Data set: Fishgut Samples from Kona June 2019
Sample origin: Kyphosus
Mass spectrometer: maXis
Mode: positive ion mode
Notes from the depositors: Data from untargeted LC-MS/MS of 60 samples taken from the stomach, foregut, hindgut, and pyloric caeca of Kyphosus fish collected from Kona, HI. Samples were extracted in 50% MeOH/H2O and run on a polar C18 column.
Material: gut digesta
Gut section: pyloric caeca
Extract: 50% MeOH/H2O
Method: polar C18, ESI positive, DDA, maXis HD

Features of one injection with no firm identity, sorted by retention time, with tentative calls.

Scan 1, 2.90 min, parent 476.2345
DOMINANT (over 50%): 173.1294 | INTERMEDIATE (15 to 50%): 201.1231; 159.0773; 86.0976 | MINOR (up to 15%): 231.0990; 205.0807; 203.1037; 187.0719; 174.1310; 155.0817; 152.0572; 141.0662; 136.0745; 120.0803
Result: Small ions: 159.0773 C6H11N2O3+, 141.0662 C6H9N2O2+, 86.0976 C5H12N+.

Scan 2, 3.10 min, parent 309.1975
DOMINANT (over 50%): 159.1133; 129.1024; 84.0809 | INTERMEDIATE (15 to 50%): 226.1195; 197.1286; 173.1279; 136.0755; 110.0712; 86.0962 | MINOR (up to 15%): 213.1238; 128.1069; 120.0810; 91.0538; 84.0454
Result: Small ions: 120.0810 C8H10N+, 91.0538 C7H7+, 86.0962 C5H12N+, 84.0809 C5H10N+, 84.0454 C4H6NO+.

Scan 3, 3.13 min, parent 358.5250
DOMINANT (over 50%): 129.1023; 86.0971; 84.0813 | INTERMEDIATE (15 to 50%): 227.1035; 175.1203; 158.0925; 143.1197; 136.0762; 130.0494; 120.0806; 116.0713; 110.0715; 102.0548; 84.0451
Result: Small ions: 158.0925 C6H12N3O2+, 120.0806 C8H10N+, 116.0713 C5H10NO2+, 110.0715 C5H8N3+, 102.0548 C4H8NO2+, 86.0971 C5H12N+, 84.0813 C5H10N+, 84.0451 C4H6NO+.

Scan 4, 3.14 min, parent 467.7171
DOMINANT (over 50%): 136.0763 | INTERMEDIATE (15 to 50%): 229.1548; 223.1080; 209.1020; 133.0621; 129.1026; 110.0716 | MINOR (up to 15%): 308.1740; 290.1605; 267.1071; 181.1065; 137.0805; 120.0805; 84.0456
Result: Small ions: 120.0805 C8H10N+, 110.0716 C5H8N3+, 84.0456 C4H6NO+.

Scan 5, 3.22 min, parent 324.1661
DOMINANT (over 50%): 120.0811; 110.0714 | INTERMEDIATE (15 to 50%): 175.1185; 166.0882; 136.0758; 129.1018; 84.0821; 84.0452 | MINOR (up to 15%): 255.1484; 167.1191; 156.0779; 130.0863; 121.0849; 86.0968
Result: Small ions: 167.1191 C9H15N2O+, 120.0811 C8H10N+, 110.0714 C5H8N3+, 86.0968 C5H12N+, 84.0821 C5H10N+, 84.0452 C4H6NO+.

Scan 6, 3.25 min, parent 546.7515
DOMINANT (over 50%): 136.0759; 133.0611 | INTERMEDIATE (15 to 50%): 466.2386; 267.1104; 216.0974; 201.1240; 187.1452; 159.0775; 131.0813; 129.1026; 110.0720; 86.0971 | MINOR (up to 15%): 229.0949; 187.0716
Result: Small ions: 131.0813 C5H11N2O2+, 86.0971 C5H12N+.

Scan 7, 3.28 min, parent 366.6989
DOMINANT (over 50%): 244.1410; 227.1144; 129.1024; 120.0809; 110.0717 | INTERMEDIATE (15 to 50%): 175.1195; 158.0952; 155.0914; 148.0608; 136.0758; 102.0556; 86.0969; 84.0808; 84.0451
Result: Small ions: 120.0809 C8H10N+, 102.0556 C4H8NO2+, 86.0969 C5H12N+, 84.0808 C5H10N+, 84.0451 C4H6NO+.

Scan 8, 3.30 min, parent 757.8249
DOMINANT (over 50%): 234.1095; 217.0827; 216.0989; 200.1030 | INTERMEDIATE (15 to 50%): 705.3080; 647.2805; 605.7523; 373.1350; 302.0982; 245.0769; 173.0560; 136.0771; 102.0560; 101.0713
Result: Small ions: 173.0560 C6H9N2O4+, 136.0771 C8H10NO+, 102.0560 C4H8NO2+, 101.0713 C4H9N2O+.

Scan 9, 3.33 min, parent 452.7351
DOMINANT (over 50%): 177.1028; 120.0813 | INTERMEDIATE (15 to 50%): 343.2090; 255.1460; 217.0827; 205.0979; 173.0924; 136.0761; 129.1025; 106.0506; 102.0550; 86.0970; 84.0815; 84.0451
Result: Small ions: 173.0924 C7H13N2O3+, 120.0813 C8H10N+, 106.0506 C3H8NO3+, 102.0550 C4H8NO2+, 86.0970 C5H12N+, 84.0815 C5H10N+, 84.0451 C4H6NO+.

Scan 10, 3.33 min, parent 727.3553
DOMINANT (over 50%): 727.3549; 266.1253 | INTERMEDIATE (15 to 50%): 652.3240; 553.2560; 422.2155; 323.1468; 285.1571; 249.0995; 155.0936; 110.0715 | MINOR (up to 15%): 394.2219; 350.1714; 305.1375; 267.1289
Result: Losses from the precursor: C2H5NO2 to 652.3240. Small ions: 110.0715 C5H8N3+.

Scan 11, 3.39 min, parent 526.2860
DOMINANT (over 50%): 342.1668 [C15H24N3O6+]; 245.1140 [C10H17N2O5+] | INTERMEDIATE (15 to 50%): 343.1693 | MINOR (up to 15%): 293.1130; 246.1168; 231.0988 [C9H15N2O5+]; 215.1388; 203.1029 [C8H15N2O4+]; 197.1291 [C10H17N2O2+]; 187.1450 [C9H19N2O2+]; 136.0765 [C8H10NO+]; 129.1029 [C6H13N2O+]; 86.0966 [C5H12N+]; 84.0816 [C5H10N+]
Result: Ion C24H40N5O8+, likely [M+H]+ of C24H39N5O8; structure open. Estimated probability 0.71.
Chance of each structure for C24H39N5O8 [M+H]+: 21% CCC(C)C(N)C(=O)NC(C)C(=O)N1CCCC1C(=O)N1CCCC1C(=O)NC(CCC(=O)O)C(=O)O; 4% CCC(C)C(NC(=O)C(C)N)C(=O)N1CCCC1C(=O)N1CCCC1C(=O)NC(CCC(=O)O)C(=O)O (in silico); 4% CC(C)CC(NC(=O)C(C)N)C(=O)N1CCCC1C(=O)N1CCCC1C(=O)NC(CCC(=O)O)C(=O)O (in silico); 71% something else

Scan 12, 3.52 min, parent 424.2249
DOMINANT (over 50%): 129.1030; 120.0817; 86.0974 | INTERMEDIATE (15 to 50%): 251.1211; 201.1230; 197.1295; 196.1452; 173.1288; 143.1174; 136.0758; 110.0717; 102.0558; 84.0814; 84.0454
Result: Small ions: 129.1030 C6H13N2O+, 120.0817 C8H10N+, 102.0558 C4H8NO2+, 86.0974 C5H12N+, 84.0814 C5H10N+, 84.0454 C4H6NO+.

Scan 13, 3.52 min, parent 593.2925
DOMINANT (over 50%): 261.1606 [C15H21N2O2+]; 233.1661 [C14H21N2O+]; 133.0612 [C4H9N2O3+]; 120.0810 [C8H10N+] | INTERMEDIATE (15 to 50%): 390.2021; 348.1555; 277.1195; 249.1245 [C13H17N2O3+]; 217.1193; 204.0986 [C7H14N3O4+]; 129.1028 [C6H13N2O+]; 86.0972 [C5H12N+] | MINOR (up to 15%): 333.1409 [C12H21N4O7+]; 234.1690
Result: Ion formula probably C27H41N6O9+. Estimated probability 0.52.
Chance of each structure for C27H40N6O9 [M+H]+: 7% CCC(C)C(NC(=O)C(Cc1ccccc1)NC(=O)C(N)CCC(=O)O)C(=O)NC(C)C(=O)NC(CC(N)=O)C(=O)O (in silico); 4% CC(C)CC(NC(=O)C(C)NC(=O)C(N)CC(N)=O)C(=O)NC(Cc1ccccc1)C(=O)NC(CCC(=O)O)C(=O)O; 89% something else

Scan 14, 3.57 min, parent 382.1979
DOMINANT (over 50%): 173.1288 [C8H17N2O2+] | INTERMEDIATE (15 to 50%): 136.0760 [C8H10NO+]; 129.1030 [C6H13N2O+]; 120.0808 [C8H10N+]; 110.0716 [C5H8N3+]; 86.0971 [C5H12N+] | MINOR (up to 15%): 226.1194 [C10H16N3O3+]; 201.1237 [C9H17N2O3+]; 182.0809 [C9H12NO3+]; 174.1314; 165.0550 [C9H9O3+]; 128.1072 [C7H14NO+]; 123.0450 [C7H7O2+]; 84.0815 [C5H10N+]
Result: Ion C18H28N3O6+, likely [M+H]+ of C18H27N3O6; structure open. Class: Polypeptides. Estimated probability 0.95.
Chance of each structure for C18H27N3O6 [M+H]+: 30% Ser-Leu-Tyr, CC(C)CC(NC(=O)C(N)CO)C(=O)NC(Cc1ccc(O)cc1)C(=O)O; 12% Ser-Ile-Tyr, CCC(C)C(NC(=O)C(N)CO)C(=O)NC(Cc1ccc(O)cc1)C(=O)O; 58% something else

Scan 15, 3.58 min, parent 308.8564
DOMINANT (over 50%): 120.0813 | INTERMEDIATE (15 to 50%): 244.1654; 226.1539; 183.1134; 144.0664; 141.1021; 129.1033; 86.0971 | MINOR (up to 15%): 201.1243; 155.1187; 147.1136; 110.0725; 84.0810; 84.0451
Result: Small ions: 86.0971 C5H12N+, 84.0810 C5H10N+, 84.0451 C4H6NO+.

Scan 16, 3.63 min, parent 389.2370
DOMINANT (over 50%): 223.1559; 173.1290 [C8H17N2O2+]; 110.0718 [C5H8N3+]; 86.0969 [C5H12N+] | INTERMEDIATE (15 to 50%): 251.1507 [C11H23O6+]; 229.1548 [C11H21N2O3+]; 212.1026; 201.1234 [C9H17N2O3+]; 178.1348 [C10H16N3+]; 157.1336 [C8H17N2O+]; 143.1188 [C7H15N2O+]; 129.1028 [C6H13N2O+]; 120.0813 [C8H10N+] | MINOR (up to 15%): 187.1439 [C9H19N2O2+]
Result: Ion C17H33N4O6+, likely [M+H]+ of C17H32N4O6; structure open. Estimated probability 0.73.

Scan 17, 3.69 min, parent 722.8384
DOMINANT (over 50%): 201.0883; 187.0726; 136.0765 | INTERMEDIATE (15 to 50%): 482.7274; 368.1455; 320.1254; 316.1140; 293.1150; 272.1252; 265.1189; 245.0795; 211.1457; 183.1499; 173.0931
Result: Small ions: 136.0765 C8H10NO+.

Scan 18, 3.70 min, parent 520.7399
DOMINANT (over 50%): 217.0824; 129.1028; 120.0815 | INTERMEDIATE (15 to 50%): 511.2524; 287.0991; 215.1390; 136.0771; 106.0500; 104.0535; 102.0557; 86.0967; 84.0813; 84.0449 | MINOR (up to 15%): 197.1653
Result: Small ions: 136.0771 C8H10NO+, 120.0815 C8H10N+, 106.0500 C3H8NO3+, 102.0557 C4H8NO2+, 86.0967 C5H12N+, 84.0813 C5H10N+, 84.0449 C4H6NO+.

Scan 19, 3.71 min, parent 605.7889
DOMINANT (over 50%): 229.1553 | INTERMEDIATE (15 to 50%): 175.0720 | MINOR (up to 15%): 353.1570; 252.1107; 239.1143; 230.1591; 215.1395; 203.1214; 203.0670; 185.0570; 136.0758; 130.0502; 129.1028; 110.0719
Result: Small ions: 130.0502 C5H8NO3+.

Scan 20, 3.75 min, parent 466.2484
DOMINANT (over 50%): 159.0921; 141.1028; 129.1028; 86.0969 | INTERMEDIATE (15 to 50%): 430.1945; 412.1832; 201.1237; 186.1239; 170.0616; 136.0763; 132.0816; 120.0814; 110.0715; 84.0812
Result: Small ions: 159.0921 C10H11N2+, 132.0816 C9H10N+, 120.0814 C8H10N+, 110.0715 C5H8N3+, 86.0969 C5H12N+, 84.0812 C5H10N+.

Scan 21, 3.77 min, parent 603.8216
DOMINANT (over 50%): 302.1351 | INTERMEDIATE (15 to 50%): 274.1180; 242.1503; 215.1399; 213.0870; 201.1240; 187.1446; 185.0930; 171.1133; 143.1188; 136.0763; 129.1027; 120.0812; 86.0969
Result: Small ions: 143.1188 C7H15N2O+, 120.0812 C8H10N+, 86.0969 C5H12N+.

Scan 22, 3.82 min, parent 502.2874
DOMINANT (over 50%): 300.1565 [C13H22N3O5+]; 201.1242 [C9H17N2O3+]; 185.1292 [C9H17N2O2+]; 157.1339 [C8H17N2O+]; 86.0969 [C5H12N+] | INTERMEDIATE (15 to 50%): 301.1598; 235.1091 [C12H15N2O3+]; 229.1190 [C10H17N2O4+]; 215.1399 [C10H19N2O3+]; 173.1293 [C8H17N2O2+]; 143.1179 [C7H15N2O+]; 129.1025 [C6H13N2O+]; 120.0812 [C8H10N+]; 110.0716 [C5H8N3+]
Result: Ion C22H40N5O8+, likely [M+H]+ of C22H39N5O8; structure open. Estimated probability 0.87.

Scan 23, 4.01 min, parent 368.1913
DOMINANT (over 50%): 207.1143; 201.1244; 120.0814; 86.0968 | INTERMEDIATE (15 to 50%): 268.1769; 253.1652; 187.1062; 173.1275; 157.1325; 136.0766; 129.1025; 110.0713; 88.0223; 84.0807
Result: Small ions: 136.0766 C8H10NO+, 120.0814 C8H10N+, 110.0713 C5H8N3+, 86.0968 C5H12N+, 84.0807 C5H10N+.

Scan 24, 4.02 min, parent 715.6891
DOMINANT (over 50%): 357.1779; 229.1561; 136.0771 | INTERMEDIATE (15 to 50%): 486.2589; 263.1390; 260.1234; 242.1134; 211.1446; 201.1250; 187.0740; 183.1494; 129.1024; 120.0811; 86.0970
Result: Small ions: 136.0771 C8H10NO+, 120.0811 C8H10N+, 86.0970 C5H12N+.

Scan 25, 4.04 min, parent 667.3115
DOMINANT (over 50%): 244.1669 [C11H22N3O3+]; 213.1614 [C11H21N2O2+]; 185.1653 [C10H21N2O+]; 86.0972 [C5H12N+] | INTERMEDIATE (15 to 50%): 261.0924 [C18H13O2+]; 242.1513 [C11H20N3O3+]; 214.1563 [C10H20N3O2+]; 207.1131 [C11H15N2O2+]; 201.1242 [C9H17N2O3+]; 197.1294 [C10H17N2O2+]; 136.0752 [C6H8N4+•]; 129.1029 [C6H13N2O+]; 120.0810 [C8H10N+]; 104.0531
Result: Ion formula probably C33H43N6O9+. The call may need more than this one scan. Estimated probability 0.67.

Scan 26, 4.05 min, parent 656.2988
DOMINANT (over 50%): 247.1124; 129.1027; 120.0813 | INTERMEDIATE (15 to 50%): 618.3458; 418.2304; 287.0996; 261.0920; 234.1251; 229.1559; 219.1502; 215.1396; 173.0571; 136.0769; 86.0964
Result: Small ions: 136.0769 C8H10NO+, 120.0813 C8H10N+, 86.0964 C5H12N+.

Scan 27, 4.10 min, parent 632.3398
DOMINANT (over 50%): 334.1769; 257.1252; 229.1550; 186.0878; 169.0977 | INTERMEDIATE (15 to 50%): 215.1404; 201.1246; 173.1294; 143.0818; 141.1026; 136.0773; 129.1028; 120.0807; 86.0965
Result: Ranked ion formulas (unconfirmed): C29H50N3O12+ (score 0.16, explains 100%). Small ions: 143.0818 C6H11N2O2+, 136.0773 C8H10NO+, 120.0807 C8H10N+, 86.0965 C5H12N+.

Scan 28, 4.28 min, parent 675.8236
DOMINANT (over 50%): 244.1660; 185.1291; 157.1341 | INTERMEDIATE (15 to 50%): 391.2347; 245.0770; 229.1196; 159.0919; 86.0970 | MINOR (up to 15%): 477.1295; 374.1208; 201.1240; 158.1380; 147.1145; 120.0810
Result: Small ions: 159.0919 C10H11N2+, 120.0810 C8H10N+, 86.0970 C5H12N+.

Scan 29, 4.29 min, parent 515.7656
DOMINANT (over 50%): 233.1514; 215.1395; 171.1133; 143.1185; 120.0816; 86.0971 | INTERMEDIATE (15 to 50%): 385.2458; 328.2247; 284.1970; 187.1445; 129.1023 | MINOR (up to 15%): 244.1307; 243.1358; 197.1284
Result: Small ions: 120.0816 C8H10N+, 86.0971 C5H12N+.
